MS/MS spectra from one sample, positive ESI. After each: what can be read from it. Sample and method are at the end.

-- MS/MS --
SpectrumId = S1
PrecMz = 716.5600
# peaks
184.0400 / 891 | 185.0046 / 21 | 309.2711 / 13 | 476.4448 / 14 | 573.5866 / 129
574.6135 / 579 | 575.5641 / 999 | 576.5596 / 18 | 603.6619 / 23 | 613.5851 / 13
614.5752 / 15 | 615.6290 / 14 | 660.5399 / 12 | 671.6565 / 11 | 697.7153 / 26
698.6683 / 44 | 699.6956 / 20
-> Ion formula probably C40H79NO7P+. This scan alone may not settle the call. Observed at 52.3 min.
Peak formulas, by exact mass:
  184.0400 C11H6NO2+

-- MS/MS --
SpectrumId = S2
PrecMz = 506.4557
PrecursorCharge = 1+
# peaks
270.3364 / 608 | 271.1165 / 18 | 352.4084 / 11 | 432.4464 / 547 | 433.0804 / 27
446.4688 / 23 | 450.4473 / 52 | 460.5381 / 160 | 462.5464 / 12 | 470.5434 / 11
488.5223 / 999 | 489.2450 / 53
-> The ion is C32H60NO3+. This scan alone may not settle the call. Some main peaks are unassigned, so the spectrum may be mixed. Observed at 52.1 min.

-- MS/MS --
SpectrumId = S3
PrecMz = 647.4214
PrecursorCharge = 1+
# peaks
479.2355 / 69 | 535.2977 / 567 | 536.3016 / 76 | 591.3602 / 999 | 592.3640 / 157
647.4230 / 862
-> Neutral losses: C4H8 to 591.3602. Formula candidates: C41H60O4P+ (100% of fragment height). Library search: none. Observed at 51.8 min.

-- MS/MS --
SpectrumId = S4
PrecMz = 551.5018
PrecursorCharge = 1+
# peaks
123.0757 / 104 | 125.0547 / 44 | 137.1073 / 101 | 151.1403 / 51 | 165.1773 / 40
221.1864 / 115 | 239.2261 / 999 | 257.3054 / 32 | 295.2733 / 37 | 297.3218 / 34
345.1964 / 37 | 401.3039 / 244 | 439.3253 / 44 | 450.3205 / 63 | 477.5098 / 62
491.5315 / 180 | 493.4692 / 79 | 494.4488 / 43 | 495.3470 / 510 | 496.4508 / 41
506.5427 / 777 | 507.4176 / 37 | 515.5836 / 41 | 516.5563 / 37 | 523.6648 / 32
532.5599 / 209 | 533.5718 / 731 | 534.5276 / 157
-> The ion is C35H67O4+. This scan alone may not settle the call. Observed at 52.3 min.

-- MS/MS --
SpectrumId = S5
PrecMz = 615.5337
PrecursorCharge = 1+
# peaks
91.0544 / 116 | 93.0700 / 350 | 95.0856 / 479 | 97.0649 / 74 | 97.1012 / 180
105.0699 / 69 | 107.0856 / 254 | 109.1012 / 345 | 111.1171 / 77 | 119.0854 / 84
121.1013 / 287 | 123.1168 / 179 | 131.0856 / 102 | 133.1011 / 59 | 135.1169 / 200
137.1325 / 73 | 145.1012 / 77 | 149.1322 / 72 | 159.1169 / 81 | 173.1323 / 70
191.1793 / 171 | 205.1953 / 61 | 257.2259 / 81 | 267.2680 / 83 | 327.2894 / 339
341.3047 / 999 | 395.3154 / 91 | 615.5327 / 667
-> Ion formula probably C40H71O4+. Observed at 52.1 min.
Peak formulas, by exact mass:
  615.5327 C40H71O4+ (precursor)
  395.3154 C24H43O4+
  341.3047 C21H41O3+
  327.2894 C20H39O3+
  267.2680 C18H35O+
  257.2259 C19H29+
  205.1953 C15H25+
  191.1793 C14H23+
  173.1323 C13H17+
  159.1169 C12H15+
  149.1322 C11H17+
  145.1012 C11H13+
  137.1325 C10H17+
  135.1169 C10H15+
  133.1011 C10H13+
  131.0856 C10H11+
  123.1168 C9H15+
  121.1013 C9H13+
  119.0854 C9H11+
  111.1171 C8H15+
  109.1012 C8H13+
  107.0856 C8H11+
  105.0699 C8H9+
  97.1012 C7H13+
  97.0649 C6H9O+
  95.0856 C7H11+
  93.0700 C7H9+
  91.0544 C7H7+

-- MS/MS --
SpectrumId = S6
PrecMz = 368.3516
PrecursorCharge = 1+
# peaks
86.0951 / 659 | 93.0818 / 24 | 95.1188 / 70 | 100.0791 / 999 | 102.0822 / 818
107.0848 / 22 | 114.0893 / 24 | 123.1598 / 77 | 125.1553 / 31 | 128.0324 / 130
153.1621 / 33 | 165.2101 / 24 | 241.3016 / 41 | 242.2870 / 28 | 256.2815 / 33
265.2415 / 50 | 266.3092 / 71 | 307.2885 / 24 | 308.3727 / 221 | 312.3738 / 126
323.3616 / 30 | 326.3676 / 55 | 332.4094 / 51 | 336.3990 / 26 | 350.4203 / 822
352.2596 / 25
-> Ion formula probably C23H46NO2+. Some main peaks are unassigned, so the spectrum may be mixed. Observed at 52.1 min.

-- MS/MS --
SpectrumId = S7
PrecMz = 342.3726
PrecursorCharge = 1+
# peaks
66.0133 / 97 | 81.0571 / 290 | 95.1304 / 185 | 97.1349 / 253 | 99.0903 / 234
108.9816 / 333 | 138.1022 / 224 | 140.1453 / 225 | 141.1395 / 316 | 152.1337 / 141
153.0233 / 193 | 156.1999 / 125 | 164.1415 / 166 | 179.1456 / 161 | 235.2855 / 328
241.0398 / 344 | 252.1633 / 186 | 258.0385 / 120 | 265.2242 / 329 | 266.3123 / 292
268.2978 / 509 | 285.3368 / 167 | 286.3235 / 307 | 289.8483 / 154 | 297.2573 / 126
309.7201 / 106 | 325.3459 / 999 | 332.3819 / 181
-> Ion formula probably C22H48NO+. Observed at 52.1 min.

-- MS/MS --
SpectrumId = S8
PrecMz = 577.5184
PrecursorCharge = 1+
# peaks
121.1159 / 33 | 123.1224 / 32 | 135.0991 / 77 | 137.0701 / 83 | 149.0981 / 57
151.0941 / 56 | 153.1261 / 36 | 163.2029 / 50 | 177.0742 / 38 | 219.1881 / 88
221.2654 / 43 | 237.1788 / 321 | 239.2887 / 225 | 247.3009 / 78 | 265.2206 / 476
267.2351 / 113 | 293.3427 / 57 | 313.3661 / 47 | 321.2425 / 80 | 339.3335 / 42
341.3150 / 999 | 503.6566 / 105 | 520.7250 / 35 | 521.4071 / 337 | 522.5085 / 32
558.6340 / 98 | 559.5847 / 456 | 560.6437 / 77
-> The ion is C37H69O4+. This scan alone may not settle the call. Some main peaks are unassigned, so the spectrum may be mixed. Observed at 51.9 min.

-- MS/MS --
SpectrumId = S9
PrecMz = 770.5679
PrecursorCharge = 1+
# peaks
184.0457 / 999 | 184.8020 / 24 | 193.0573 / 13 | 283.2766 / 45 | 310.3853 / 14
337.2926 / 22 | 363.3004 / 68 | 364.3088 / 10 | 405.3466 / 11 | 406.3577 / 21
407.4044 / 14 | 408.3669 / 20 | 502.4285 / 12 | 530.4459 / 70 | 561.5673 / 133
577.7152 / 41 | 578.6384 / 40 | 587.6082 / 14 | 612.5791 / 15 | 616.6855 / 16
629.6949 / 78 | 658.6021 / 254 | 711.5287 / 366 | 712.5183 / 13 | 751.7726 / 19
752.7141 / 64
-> Ion formula probably C43H81NO8P+. Observed at 52.5 min.

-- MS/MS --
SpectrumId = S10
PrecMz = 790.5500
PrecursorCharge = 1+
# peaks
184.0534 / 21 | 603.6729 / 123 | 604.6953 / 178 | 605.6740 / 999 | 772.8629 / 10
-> Ion formula probably C42H79NO10P+. The selected precursor is its M+2 isotope peak. Observed at 51.9 min.

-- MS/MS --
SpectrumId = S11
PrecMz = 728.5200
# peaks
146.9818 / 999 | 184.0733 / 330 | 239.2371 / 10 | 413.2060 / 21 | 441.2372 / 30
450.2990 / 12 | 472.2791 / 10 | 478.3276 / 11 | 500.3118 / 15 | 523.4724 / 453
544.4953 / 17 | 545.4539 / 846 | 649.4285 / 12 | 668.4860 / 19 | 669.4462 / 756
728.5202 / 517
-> Likely formula C38H76NO8P ([M+Na]+, ion C38H76NNaO8P+). Observed at 52.0 min.
Peak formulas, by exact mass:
  728.5202 C38H76NNaO8P+ (precursor)
  669.4462 C35H67NaO8P+
  146.9818 C2H5NaO4P+

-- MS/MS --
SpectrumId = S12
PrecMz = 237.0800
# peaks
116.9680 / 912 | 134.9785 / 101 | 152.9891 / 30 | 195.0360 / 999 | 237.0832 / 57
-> Reads as calcium adduct ion (CaC8H21O3S+). Observed at 52.3 min.

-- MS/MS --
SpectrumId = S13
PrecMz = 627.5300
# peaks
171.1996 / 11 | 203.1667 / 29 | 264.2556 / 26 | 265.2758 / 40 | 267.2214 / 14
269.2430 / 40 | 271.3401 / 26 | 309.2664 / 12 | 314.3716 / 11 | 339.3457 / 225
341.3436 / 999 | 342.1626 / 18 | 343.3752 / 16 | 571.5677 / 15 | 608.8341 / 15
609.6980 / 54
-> Ion formula probably C41H71O4+. Observed at 51.6 min.
Peak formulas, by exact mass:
  341.3436 C22H45O2+

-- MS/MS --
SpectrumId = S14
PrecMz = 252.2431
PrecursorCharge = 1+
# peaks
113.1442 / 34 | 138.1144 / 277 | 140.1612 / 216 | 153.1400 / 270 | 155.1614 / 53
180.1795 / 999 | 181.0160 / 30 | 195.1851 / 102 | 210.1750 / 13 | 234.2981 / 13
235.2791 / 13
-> Ion formula probably C15H30N3+. This scan alone may not settle the call. Some main peaks are unassigned, so the spectrum may be mixed. Observed at 52.2 min.

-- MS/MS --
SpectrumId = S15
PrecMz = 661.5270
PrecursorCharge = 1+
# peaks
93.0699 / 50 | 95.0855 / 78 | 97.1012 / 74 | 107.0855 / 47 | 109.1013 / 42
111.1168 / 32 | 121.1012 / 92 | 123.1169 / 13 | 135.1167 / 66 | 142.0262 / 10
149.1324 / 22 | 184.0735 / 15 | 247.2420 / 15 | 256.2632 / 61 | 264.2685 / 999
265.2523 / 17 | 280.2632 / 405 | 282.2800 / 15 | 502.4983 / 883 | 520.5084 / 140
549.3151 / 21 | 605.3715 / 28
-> Probably PE-Cer 34:1;O2, C36H73N2O6P, as [M+H]+. Observed at 52.5 min.
Peak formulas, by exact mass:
  520.5084 C34H66NO2+
  502.4983 C34H64NO+
  280.2632 C18H34NO+
  264.2685 C18H34N+
  256.2632 C16H34NO+
  135.1167 C10H15+
  121.1012 C9H13+
  109.1013 C8H13+
  107.0855 C8H11+
  97.1012 C7H13+
  95.0855 C7H11+
  93.0699 C7H9+

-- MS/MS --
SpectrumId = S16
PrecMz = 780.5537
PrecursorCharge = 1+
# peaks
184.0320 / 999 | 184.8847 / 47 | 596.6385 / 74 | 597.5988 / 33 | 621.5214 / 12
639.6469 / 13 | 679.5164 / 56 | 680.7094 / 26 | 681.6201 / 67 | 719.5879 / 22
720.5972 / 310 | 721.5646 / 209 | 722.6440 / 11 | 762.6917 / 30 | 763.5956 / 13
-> Ion formula probably C44H79NO8P+. Observed at 51.4 min.

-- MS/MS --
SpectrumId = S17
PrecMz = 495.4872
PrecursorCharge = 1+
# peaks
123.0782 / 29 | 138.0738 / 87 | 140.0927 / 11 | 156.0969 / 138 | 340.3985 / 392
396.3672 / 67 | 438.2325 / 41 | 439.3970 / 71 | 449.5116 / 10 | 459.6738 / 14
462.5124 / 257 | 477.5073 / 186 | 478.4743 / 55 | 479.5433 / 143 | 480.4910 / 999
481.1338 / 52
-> The ion is C31H63N2O2+. This scan alone may not settle the call. Some main peaks are unassigned, so the spectrum may be mixed. Observed at 52.2 min.

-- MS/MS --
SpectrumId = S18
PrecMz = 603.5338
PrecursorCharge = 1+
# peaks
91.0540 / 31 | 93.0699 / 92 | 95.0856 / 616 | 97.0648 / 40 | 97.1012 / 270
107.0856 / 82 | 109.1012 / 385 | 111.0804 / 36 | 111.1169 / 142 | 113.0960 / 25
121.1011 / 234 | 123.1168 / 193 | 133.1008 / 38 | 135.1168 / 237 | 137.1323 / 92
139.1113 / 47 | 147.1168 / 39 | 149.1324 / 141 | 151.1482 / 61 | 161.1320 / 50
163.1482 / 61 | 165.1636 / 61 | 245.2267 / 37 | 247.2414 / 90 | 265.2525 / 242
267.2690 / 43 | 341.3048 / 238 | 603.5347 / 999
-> Likely formula C39H72O5 ([M+H-H2O]+, ion C39H71O4+). Observed at 52.1 min.
Peak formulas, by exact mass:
  603.5347 C39H71O4+ (precursor)
  341.3048 C21H41O3+
  267.2690 C18H35O+
  265.2525 C18H33O+
  247.2414 C18H31+
  245.2267 C18H29+
  165.1636 C12H21+
  163.1482 C12H19+
  161.1320 C12H17+
  151.1482 C11H19+
  149.1324 C11H17+
  147.1168 C11H15+
  139.1113 C9H15O+
  137.1323 C10H17+
  135.1168 C10H15+
  133.1008 C10H13+
  123.1168 C9H15+
  121.1011 C9H13+
  113.0960 C7H13O+
  111.1169 C8H15+
  111.0804 C7H11O+
  109.1012 C8H13+
  107.0856 C8H11+
  97.1012 C7H13+
  97.0648 C6H9O+
  95.0856 C7H11+
  93.0699 C7H9+
  91.0540 C7H7+

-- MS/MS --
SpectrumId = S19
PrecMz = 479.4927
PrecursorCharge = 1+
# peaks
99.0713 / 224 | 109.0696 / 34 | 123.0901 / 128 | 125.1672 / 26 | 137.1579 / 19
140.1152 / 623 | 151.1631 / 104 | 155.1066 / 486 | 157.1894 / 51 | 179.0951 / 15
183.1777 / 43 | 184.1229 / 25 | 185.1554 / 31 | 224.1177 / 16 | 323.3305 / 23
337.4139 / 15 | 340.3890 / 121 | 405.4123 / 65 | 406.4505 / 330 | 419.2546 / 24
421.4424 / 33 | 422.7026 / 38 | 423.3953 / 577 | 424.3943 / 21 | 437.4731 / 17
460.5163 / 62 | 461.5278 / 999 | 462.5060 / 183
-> The ion is C31H63N2O+. This scan alone may not settle the call. Some main peaks are unassigned, so the spectrum may be mixed. Observed at 51.6 min.

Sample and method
Sample origin: Homo sapiens
Acquired on: LTQ Orbitrap Velos
Material: primary human airway epithelial cells
Treatment: mock infection
Time: 0 h
Method: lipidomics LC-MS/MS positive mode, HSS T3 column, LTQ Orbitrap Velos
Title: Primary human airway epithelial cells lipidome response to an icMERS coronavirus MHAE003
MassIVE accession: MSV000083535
